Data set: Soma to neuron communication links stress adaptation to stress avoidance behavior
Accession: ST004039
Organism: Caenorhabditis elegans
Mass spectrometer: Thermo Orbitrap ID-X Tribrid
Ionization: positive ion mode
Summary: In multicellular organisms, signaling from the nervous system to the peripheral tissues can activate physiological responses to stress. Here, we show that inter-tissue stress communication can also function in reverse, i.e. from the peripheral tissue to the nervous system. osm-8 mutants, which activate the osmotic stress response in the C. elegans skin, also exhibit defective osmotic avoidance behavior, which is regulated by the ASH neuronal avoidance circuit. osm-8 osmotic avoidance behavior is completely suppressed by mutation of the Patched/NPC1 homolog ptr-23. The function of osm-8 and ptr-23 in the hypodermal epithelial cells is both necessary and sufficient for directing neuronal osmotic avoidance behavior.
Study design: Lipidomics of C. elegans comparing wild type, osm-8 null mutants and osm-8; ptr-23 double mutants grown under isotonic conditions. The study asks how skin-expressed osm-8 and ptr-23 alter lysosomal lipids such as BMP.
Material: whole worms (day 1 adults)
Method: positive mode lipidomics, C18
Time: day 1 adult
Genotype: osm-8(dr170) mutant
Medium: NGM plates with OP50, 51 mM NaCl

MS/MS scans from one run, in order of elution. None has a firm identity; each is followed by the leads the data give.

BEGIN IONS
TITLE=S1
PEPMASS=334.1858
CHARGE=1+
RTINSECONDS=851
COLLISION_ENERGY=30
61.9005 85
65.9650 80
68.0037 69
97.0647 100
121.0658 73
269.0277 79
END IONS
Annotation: Best ion formula, uncertain: C15H28NO7+. A better scan would help confirm this. Some main peaks are unassigned, so the spectrum may be mixed.

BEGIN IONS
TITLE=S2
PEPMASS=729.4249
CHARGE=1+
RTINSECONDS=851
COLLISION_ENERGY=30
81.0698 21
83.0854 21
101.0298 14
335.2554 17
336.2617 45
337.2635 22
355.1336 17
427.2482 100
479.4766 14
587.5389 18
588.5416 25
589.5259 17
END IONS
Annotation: Small ions: 83.0854 C6H11+, 81.0698 C6H9+. No formula scored well. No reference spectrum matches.

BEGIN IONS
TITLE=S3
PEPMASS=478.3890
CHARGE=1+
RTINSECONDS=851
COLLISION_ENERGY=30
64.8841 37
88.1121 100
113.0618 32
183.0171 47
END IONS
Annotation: Best ion formula, uncertain: C29H52NO4+. Some main peaks are unassigned, so the spectrum may be mixed. The spectrum may be mixed.

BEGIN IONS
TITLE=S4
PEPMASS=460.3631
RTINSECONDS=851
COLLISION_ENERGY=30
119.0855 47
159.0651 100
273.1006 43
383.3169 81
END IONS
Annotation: Best ion formula, uncertain: C25H50NO6+. The spectrum may be mixed.
Fragment ions: 159.0651: C7H11O4+ | 119.0855: C9H11+

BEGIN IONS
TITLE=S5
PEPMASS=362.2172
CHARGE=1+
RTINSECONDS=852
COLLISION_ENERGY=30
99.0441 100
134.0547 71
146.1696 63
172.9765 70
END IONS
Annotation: Composition C17H32NO7+; not identified further. A better scan would help confirm this. Some main peaks are unassigned, so the spectrum may be mixed.

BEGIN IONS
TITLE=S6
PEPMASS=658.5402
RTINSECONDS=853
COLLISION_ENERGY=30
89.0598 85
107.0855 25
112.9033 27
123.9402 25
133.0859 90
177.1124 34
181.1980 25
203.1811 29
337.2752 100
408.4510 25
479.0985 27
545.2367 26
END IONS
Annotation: Best ion formula, uncertain: C41H72NO5+. Likely class: Glycerolipids. Estimated probability 0.79.
Fragment ions: 337.2752: C24H35N+• | 107.0855: C8H11+

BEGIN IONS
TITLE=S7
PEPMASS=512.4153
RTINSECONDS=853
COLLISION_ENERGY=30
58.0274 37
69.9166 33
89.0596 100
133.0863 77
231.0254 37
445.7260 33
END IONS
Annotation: Best ion formula, uncertain: C26H58NO8+. Estimated probability 0.70.
Fragment ions: 133.0863: C6H13O3+ | 89.0596: C4H9O2+
Possible structures for C26H54O8 [M+NH4]+ (probability): 0.39 Dodecylheptaglycol, CCCCCCCCCCCCOCCOCCOCCOCCOCCOCCOCCO | 0.05 CCCCCCOCCOCCOCCOCCOCCOCCOCCOCCCCCC | 0.03 CCCCCCCOCCOCCOCCOCCOCCOCCOCCOCCCCC | 0.53 something else

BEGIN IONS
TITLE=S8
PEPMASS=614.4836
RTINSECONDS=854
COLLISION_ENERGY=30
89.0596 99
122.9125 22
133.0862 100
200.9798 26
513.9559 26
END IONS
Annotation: Likely formula C31H64O10 ([M+NH4]+, ion C31H68NO10+). Likely class: Organooxygen compounds. Estimated probability 0.72.
Fragment ions: 133.0862: C6H13O3+ | 89.0596: C4H9O2+
Possible structures for C31H64O10 [M+NH4]+ (probability): 0.25 CCCCCCCCCCCCCOCCOCCOCCOCCOCCOCCOCCOCCOCCO | 0.75 something else

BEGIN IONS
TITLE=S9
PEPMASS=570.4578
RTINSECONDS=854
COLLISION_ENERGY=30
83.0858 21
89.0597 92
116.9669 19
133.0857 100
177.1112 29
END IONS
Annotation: Likely formula C29H60O9 ([M+NH4]+, ion C29H64NO9+). Likely class: Organooxygen compounds. Estimated probability 0.72.
Fragment ions: 177.1112: C8H17O4+ | 133.0857: C6H13O3+ | 89.0597: C4H9O2+ | 83.0858: C6H11+
Possible structures for C29H60O9 [M+NH4]+ (probability): 0.09 CCCCCCCCOCCOCCOCCOCCOCCOCCOCCOCCOCCCCC | 0.08 CCCCCCCCCCCCCOCCOCCOCCOCCOCCOCCOCCOCCO | 0.07 CCCCCCCOCCOCCOCCOCCOCCOCCOCCOCCOCCCCCC | 0.76 something else

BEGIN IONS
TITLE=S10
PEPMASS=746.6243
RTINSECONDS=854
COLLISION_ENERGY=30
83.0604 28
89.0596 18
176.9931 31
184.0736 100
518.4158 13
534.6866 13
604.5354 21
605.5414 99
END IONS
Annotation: A weak lead: SM 37:1;O2, C42H85N2O6P, [M+H]+. The selected precursor is its M+1 isotope peak. Estimated probability 0.54.

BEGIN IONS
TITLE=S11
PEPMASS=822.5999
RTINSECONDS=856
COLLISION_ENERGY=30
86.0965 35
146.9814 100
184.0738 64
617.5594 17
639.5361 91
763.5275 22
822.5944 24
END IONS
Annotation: Best ion formula, uncertain: C45H86NNaO8P+.
Fragment ions: 822.5944: precursor | 146.9814: C2H5NaO4P+ | 86.0965: C5H12N+

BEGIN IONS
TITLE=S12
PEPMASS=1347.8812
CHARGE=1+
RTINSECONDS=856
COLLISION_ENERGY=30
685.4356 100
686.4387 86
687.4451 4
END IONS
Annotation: Composition C84H126NaO8P2+; not identified further. Another ion of the same compound would help confirm this. Some main peaks are unassigned, so the spectrum may be mixed.

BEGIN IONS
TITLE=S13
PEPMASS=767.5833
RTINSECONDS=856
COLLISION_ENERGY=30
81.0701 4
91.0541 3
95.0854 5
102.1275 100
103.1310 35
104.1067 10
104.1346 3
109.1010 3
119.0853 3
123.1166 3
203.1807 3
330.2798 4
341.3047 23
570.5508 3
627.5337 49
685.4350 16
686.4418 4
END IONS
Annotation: Small ions: 104.1067 C5H14NO+, 102.1275 C6H16N+. No formula scored well. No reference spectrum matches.

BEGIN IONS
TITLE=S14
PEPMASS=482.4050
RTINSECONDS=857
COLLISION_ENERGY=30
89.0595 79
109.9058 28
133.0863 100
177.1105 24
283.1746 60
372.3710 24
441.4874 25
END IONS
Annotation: Tentatively CCCCCCCCCCCCCOCCOCCOCCOCCOCCOCCO or a related isomer (C25H52O7, [M+NH4]+). Likely class: Organooxygen compounds. Estimated probability 0.52.
Fragment ions: 283.1746: C12H27O7+
Possible structures for C25H52O7 [M+NH4]+ (probability): 0.44 CCCCCCCCCCCCCOCCOCCOCCOCCOCCOCCO | 0.56 something else

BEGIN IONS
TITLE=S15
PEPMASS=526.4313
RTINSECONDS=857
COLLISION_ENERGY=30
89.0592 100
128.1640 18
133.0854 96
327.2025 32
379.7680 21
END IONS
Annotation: Best ion formula, uncertain: C27H60NO8+. Likely class: Organooxygen compounds. Estimated probability 0.71.

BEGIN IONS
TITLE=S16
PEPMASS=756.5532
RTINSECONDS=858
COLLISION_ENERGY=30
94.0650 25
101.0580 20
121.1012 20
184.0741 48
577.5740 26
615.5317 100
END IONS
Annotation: Composition C42H79NO8P+; not identified further.

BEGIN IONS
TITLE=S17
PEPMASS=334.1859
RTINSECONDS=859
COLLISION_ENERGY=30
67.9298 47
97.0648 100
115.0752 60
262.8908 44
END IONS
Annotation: Likely formula C15H24O7 ([M+NH4]+, ion C15H28NO7+). A better scan would help confirm this. Estimated probability 0.75.
Fragment ions: 115.0752: C6H11O2+ | 97.0648: C6H9O+

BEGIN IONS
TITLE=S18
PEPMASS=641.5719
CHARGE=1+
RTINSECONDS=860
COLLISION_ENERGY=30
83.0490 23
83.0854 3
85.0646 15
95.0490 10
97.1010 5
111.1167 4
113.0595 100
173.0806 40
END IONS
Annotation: Best ion formula, uncertain: C39H77O6+. Estimated probability 0.61.
Fragment ions: 173.0806: C8H13O4+ | 113.0595: C6H9O2+ | 97.1010: C7H13+ | 95.0490: C6H7O+ | 85.0646: C5H9O+ | 83.0490: C5H7O+

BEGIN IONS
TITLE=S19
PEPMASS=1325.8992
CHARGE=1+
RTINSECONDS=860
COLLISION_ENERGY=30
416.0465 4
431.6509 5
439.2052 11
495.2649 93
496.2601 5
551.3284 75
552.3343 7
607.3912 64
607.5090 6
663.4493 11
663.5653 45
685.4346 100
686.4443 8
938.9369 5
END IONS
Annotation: Best ion formula, uncertain: C84H127O8P2+. Another ion of the same compound would help confirm this. Some main peaks are unassigned, so the spectrum may be mixed. The spectrum may be mixed.

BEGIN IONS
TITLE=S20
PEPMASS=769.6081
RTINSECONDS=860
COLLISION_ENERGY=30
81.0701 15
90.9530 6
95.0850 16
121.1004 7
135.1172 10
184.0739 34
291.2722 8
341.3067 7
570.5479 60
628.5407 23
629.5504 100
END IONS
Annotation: Small ions: 95.0850 C7H11+, 81.0701 C6H9+. No formula scored well. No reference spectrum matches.

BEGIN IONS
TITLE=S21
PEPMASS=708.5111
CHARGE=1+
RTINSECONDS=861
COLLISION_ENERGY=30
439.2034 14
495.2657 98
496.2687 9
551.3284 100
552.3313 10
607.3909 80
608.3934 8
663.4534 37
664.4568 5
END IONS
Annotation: Losses from the precursor: C2H7N to 663.4534. Ranked ion formulas (unconfirmed): C44H71NO4P+ (score 0.45, explains 74%). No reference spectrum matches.

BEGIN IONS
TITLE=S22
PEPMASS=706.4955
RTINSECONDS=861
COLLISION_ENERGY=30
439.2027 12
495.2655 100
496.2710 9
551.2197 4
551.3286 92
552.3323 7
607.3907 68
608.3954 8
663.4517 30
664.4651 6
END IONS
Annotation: Ranked ion formulas (unconfirmed): C44H69NO4P+ (score 0.54, explains 69%). The first would be C44H68NO4P as [M+H]+. If C44H69NO4P+: assigned ions: 663.4517 C42H64O4P+, 607.3907 C38H56O4P+, 551.3286 C34H48O4P+, 495.2655 C30H40O4P+, 439.2027 C26H32O4P+. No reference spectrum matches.
